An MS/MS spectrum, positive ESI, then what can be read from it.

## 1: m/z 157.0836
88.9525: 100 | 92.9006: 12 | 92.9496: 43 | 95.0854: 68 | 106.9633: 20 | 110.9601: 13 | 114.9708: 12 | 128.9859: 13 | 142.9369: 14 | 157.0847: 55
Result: Ion formula probably C8H13O3+. Some main peaks are unassigned, so the spectrum may be mixed. Eluted at 346 s.

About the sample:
Sample origin: Mus musculus
Mass spectrometer: Q Exactive HF
Material: pancreatic islets
Data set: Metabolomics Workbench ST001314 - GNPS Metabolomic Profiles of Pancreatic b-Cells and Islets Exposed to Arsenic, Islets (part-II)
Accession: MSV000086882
